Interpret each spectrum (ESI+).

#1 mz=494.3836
105.070:14[C8H9+] 110.108:11 111.115:6 123.115:8[C9H15+] 133.100:13 137.059:36[C8H9O2+] 147.116:5[C11H15+] 169.084:5[C9H13O3+] 197.117:100[C11H17O3+] 215.101:5
Identity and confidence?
Tentative composition C29H52NO5+. A better scan would help confirm this. Retention 16.3 min.

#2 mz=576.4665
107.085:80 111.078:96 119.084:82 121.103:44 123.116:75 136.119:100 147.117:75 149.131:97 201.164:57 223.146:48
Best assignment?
By mass alone: 147.117 C11H15+, 123.116 C9H15+. Retention 16.3 min.

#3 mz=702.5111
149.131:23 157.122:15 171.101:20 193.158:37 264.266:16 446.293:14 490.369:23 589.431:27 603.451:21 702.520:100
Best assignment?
No annotation. Retention 16.3 min.

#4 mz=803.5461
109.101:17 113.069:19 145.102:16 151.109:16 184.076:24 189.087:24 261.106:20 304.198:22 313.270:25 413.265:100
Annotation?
By mass alone: 145.102 C11H13+, 109.101 C8H13+. Retention 16.3 min.

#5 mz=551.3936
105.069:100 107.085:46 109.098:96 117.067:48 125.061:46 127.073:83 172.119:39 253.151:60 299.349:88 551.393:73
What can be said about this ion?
By mass alone: 125.061 C7H9O2+, 105.069 C8H9+. Retention 16.3 min.

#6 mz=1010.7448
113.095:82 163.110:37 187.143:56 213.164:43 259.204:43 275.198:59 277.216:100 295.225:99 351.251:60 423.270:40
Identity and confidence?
No annotation. Retention 16.3 min.

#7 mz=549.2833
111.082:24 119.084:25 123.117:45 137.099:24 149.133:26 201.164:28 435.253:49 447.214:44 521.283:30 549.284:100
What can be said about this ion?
By mass alone: 149.133 C11H17+, 123.117 C9H15+. Retention 16.3 min.

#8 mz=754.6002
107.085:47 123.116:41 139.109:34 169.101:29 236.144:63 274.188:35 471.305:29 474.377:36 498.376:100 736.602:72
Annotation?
By mass alone: 169.101 C13H13+, 123.116 C9H15+, 107.085 C8H11+. Retention 16.4 min.

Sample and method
Species: Oldenlandia diffusa
MS platform: 6545 Q-TOF LC/MS
Study design: Herbal medicine extract of Oldenlandia diffusa (BHSSC) was prepared with 50% ethanol and profiled by LC-Q-TOF in positive ion mode. Five replicate data-dependent acquisition runs are provided with no comparison groups.
Preparation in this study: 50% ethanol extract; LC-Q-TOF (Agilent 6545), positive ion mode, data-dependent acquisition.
Extract: 50% ethanol
Material: herbal medicine (traditional Chinese medicine) extract
Project: TCM BHSSC 50% EtOH extract Positive ion data
